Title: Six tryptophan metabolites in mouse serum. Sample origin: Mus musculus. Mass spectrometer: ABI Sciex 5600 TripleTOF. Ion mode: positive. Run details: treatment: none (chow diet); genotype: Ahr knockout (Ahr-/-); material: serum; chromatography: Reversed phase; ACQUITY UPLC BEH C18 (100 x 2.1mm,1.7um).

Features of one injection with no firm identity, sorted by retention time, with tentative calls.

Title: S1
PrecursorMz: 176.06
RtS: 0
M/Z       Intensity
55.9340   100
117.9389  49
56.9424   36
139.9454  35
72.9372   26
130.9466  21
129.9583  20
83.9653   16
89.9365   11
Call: Likely inorganic or metal-containing ion. (p = 0.80)

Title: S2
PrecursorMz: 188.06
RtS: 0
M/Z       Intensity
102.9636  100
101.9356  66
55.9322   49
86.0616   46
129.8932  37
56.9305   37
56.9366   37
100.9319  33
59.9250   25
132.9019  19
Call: Likely inorganic or metal-containing ion. This scan alone may not settle the call. (p = 0.78)

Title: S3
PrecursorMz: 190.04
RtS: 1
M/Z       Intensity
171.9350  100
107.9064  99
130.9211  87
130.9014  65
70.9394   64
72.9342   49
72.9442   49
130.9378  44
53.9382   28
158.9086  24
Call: Likely inorganic or metal-containing ion. This scan alone may not settle the call. (p = 0.78)

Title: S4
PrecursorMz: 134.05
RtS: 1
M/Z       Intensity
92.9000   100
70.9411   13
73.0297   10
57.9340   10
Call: Likely inorganic or metal-containing ion. This scan alone may not settle the call. (p = 0.78)

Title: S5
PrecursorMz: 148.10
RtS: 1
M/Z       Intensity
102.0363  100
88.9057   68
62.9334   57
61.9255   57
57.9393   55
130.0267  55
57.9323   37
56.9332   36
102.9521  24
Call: Likely inorganic or metal-containing ion. This scan alone may not settle the call. (p = 0.78)

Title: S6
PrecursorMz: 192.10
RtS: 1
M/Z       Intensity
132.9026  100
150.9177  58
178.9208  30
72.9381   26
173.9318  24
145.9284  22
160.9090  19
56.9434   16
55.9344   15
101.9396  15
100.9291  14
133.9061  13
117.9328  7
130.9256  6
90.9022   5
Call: Likely inorganic or metal-containing ion. (p = 0.80)

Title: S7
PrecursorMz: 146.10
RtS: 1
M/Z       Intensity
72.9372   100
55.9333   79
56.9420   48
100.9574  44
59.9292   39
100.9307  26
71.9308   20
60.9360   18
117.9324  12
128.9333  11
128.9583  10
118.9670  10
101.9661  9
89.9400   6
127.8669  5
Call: Likely inorganic or metal-containing ion. (p = 0.80)

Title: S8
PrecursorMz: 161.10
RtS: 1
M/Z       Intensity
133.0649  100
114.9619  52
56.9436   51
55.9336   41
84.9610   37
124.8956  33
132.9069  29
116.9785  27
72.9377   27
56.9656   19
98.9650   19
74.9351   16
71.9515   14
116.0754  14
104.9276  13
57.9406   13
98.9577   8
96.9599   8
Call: Likely inorganic or metal-containing ion. (p = 0.80)

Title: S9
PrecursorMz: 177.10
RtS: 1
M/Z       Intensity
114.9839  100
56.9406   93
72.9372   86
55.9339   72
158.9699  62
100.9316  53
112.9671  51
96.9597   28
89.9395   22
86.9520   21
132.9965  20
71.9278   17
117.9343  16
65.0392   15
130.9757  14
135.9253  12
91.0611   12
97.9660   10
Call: Likely inorganic or metal-containing ion. (p = 0.80)

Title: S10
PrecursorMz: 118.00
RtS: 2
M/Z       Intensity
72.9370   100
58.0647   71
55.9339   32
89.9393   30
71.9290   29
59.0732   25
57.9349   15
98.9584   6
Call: Likely inorganic or metal-containing ion. (p = 0.80)

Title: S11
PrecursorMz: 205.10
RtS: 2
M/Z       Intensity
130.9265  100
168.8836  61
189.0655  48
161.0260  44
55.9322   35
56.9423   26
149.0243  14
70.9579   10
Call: Likely inorganic or metal-containing ion. This scan alone may not settle the call. (p = 0.78)

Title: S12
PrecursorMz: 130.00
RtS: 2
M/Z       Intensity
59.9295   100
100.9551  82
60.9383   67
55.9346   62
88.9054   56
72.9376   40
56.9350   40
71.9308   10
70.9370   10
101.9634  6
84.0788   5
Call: Likely inorganic or metal-containing ion. (p = 0.80)

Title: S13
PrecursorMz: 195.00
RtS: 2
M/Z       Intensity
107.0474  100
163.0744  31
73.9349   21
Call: Likely inorganic or metal-containing ion. This scan alone may not settle the call. (p = 0.78)

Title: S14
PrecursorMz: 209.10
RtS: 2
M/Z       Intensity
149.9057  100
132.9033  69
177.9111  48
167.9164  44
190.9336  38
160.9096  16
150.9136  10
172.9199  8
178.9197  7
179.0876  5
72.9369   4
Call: Likely inorganic or metal-containing ion. (p = 0.80)

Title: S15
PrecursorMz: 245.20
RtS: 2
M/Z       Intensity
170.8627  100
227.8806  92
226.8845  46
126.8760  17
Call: Likely inorganic or metal-containing ion. This scan alone may not settle the call. (p = 0.78)

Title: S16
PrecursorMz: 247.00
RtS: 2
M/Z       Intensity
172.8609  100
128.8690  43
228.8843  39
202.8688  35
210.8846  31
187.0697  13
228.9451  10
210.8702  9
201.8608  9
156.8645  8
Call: Likely inorganic or metal-containing ion. (p = 0.80)

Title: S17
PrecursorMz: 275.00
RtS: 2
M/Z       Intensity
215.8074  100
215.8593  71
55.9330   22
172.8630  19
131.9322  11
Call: Likely inorganic or metal-containing ion. This scan alone may not settle the call. (p = 0.78)

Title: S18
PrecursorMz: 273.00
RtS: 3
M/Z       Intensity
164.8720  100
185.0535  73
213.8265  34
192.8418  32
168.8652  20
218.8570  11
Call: Likely inorganic or metal-containing ion. This scan alone may not settle the call. (p = 0.78)

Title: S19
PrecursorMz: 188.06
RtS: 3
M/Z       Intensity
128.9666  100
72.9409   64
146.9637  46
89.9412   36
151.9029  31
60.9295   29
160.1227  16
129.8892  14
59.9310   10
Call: Likely inorganic or metal-containing ion. This scan alone may not settle the call. (p = 0.78)

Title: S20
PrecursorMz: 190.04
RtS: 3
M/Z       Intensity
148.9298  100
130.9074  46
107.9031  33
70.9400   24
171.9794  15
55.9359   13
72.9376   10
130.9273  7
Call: Likely inorganic or metal-containing ion. This scan alone may not settle the call. (p = 0.78)

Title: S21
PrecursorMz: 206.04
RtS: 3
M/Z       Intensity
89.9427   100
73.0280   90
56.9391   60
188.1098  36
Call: Likely inorganic or metal-containing ion. This scan alone may not settle the call. (p = 0.78)

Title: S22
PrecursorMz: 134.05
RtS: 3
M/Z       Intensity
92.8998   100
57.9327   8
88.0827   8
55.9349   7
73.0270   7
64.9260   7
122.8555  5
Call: Likely inorganic or metal-containing ion. (p = 0.80)

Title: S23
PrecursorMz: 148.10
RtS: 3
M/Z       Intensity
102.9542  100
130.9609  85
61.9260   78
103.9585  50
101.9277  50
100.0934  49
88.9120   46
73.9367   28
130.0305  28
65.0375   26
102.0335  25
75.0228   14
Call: Likely inorganic or metal-containing ion. This scan alone may not settle the call. (p = 0.78) The spectrum may be mixed.

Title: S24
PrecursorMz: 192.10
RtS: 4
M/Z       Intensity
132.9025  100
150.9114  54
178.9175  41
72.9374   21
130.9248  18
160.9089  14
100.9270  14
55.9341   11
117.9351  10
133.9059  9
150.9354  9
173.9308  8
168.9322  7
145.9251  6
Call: Likely inorganic or metal-containing ion. (p = 0.80)

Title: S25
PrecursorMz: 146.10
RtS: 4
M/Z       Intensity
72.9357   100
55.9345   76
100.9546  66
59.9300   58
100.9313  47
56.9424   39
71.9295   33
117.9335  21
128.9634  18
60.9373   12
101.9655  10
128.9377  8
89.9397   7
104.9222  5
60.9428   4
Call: Likely inorganic or metal-containing ion. (p = 0.80)
